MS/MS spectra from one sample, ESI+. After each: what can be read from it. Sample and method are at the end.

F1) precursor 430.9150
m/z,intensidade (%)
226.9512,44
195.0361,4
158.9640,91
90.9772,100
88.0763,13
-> Likely salt cluster ion: C6H6O12Na7+. Confidence 0.84. Eluted at 1850 s.

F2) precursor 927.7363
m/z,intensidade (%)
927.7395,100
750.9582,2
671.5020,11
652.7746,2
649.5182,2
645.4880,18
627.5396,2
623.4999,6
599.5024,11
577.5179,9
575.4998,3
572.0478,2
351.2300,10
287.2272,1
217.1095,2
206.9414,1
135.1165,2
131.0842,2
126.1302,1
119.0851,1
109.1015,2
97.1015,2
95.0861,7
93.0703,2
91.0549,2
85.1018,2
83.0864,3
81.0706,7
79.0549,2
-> Best ion formula, uncertain: C59H100NaO6+. Eluted at 1846 s.
Fragment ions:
927.7395: C59H100NaO6+ precursor
671.5020: C43H68NaO4+
649.5182: C41H70NaO4+
599.5024: C37H68NaO4+
577.5179: C35H70NaO4+
351.2300: C22H32NaO2+
135.1165: C10H15+
119.0851: C9H11+
109.1015: C8H13+
97.1015: C7H13+
95.0861: C7H11+
93.0703: C7H9+
91.0549: C7H7+
85.1018: C6H13+
83.0864: C6H11+
81.0706: C6H9+
79.0549: C6H7+

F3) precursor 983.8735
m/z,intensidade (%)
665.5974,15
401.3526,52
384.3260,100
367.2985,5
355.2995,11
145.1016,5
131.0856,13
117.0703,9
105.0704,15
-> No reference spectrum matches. Formula: undetermined. Small ions: 131.0856 C10H11+, 117.0703 C9H9+, 105.0704 C8H9+. Eluted at 1856 s.

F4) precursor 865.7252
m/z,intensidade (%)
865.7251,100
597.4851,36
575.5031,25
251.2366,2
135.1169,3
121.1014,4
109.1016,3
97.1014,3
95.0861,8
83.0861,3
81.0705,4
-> Best ion formula, uncertain: C54H98NaO6+. Confidence 0.83. Eluted at 1854 s.
Fragment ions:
865.7251: C54H98NaO6+ precursor
575.5031: C35H68NaO4+
135.1169: C10H15+
121.1014: C9H13+
109.1016: C8H13+
97.1014: C7H13+
95.0861: C7H11+
83.0861: C6H11+
81.0705: C6H9+

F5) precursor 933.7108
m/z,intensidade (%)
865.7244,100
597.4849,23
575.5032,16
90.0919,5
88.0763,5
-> Best ion formula, uncertain: C48H101O16+. This ion alone may not settle the call. Eluted at 1851 s.

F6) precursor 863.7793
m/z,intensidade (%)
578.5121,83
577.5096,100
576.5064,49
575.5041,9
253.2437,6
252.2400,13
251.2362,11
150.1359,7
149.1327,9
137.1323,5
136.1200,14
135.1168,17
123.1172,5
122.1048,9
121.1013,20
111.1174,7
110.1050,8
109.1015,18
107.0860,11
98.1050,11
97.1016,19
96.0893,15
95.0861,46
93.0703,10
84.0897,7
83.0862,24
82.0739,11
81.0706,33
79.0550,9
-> Best ion formula, uncertain: C53H103N2O6+. This ion alone may not settle the call. Confidence 0.80. Eluted at 1844 s.
Fragment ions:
577.5096: C36H67NO4+•
575.5041: C37H67O4+
149.1327: C11H17+
137.1323: C10H17+
135.1168: C10H15+
123.1172: C9H15+
121.1013: C9H13+
111.1174: C8H15+
109.1015: C8H13+
107.0860: C8H11+
97.1016: C7H13+
95.0861: C7H11+
93.0703: C7H9+
83.0862: C6H11+
81.0706: C6H9+
79.0550: C6H7+

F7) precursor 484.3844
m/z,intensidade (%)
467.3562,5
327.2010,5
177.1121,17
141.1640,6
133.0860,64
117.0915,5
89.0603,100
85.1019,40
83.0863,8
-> [M+NH4]+ of C24H50O8; a weak lead is CCCCCCCCCCOCCOCCOCCOCCOCCOCCOCCO or something close to it. Confidence 0.54. Eluted at 1857 s.
Fragment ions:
177.1121: C8H17O4+
141.1640: C10H21+
133.0860: C6H13O3+
117.0915: C6H13O2+
89.0603: C4H9O2+
85.1019: C6H13+
83.0863: C6H11+
Structure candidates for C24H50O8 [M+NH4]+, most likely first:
CCCCCCCCCCOCCOCCOCCOCCOCCOCCOCCO, p=54%
not listed, p=46%

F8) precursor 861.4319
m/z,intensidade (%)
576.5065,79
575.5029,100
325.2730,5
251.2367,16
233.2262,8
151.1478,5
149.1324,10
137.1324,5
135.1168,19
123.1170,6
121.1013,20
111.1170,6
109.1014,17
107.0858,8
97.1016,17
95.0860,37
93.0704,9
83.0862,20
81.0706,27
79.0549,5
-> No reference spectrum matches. Formula: undetermined. Small ions: 135.1168 C10H15+, 123.1170 C9H15+, 121.1013 C9H13+, 111.1170 C8H15+, 109.1014 C8H13+, 107.0858 C8H11+, 97.1016 C7H13+, 95.0860 C7H11+, 93.0704 C7H9+, 83.0862 C6H11+, 81.0706 C6H9+, 79.0549 C6H7+. Eluted at 1858 s.

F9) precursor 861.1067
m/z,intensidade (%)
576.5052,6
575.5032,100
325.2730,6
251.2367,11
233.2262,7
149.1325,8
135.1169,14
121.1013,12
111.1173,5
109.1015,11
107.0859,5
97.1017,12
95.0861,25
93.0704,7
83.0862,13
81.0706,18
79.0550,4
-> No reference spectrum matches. Formula: undetermined. Small ions: 135.1169 C10H15+, 121.1013 C9H13+, 109.1015 C8H13+, 97.1017 C7H13+, 95.0861 C7H11+, 93.0704 C7H9+, 83.0862 C6H11+, 81.0706 C6H9+. Eluted at 1855 s.

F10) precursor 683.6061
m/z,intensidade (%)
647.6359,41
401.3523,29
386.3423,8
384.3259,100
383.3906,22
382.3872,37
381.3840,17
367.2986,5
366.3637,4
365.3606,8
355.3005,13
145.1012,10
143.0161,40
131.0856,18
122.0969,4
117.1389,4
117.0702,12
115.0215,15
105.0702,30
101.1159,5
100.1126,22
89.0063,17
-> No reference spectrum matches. Formula: undetermined. Small ions: 131.0856 C10H11+, 117.0702 C9H9+, 105.0702 C8H9+, 100.1126 C6H14N+. Eluted at 1855 s.

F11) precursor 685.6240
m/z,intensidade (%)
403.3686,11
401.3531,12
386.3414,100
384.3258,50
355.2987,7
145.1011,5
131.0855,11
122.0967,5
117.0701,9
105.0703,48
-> Best ion formula, uncertain: C44H81N2O3+. Eluted at 1855 s.

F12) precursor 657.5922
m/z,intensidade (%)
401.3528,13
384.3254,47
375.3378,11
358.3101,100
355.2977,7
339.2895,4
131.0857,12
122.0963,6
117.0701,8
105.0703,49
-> Best ion formula, uncertain: C42H77N2O3+. Eluted at 1857 s.

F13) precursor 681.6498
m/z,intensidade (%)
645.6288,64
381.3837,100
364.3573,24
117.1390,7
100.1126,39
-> The ion is C42H85N2O4+. Eluted at 1856 s.

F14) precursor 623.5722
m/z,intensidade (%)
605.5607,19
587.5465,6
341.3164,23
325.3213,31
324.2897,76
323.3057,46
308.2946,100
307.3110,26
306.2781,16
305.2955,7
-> C38H75N2O4+; most likely C38H74N2O4 as [M+H]+. No structure assigned. Eluted at 1854 s.

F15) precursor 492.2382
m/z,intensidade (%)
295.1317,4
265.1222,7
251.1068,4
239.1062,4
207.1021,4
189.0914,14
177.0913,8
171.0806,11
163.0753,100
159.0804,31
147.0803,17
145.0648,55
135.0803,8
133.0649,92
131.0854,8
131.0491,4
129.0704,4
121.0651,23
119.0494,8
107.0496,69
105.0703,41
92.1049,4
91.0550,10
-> C29H34NO6+; most likely C29H30O6 as [M+NH4]+. No structure assigned. Confidence 0.99. Eluted at 1856 s.
Fragment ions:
251.1068: C17H15O2+
207.1021: C12H15O3+
189.0914: C12H13O2+
177.0913: C11H13O2+
171.0806: C12H11O+
163.0753: C10H11O2+
159.0804: C11H11O+
147.0803: C10H11O+
145.0648: C10H9O+
135.0803: C9H11O+
133.0649: C9H9O+
131.0854: C10H11+
131.0491: C9H7O+
129.0704: C10H9+
121.0651: C8H9O+
119.0494: C8H7O+
107.0496: C7H7O+
105.0703: C8H9+
91.0550: C7H7+
Structure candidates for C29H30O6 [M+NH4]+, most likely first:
c1ccc(OCC2CO2)c(Cc2cccc(Cc3ccccc3OCC3CO3)c2OCC2CO2)c1, p=9%
CC(c1ccc(OCC2CO2)cc1)(c1ccc(OCC2CO2)cc1)c1ccc(OCC2CO2)cc1, p=6%
c1cc(OCC2CO2)ccc1Cc1ccc(Cc2ccc(OCC3CO3)cc2)c(OCC2CO2)c1, p=4%
not listed, p=81%

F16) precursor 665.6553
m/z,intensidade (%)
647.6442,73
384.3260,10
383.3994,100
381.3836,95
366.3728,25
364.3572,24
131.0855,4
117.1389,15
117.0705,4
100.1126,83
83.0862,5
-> C42H85N2O3+; most likely C42H84N2O3 as [M+H]+. No structure assigned. Eluted at 1848 s.

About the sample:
Source: Homo sapiens
MS platform: Exactive (Thermo Scientific)
Sample metadata: strain: HepG2; treatment: untreated control; extract: chloroform/methanol; material: hepatoma cells
Project: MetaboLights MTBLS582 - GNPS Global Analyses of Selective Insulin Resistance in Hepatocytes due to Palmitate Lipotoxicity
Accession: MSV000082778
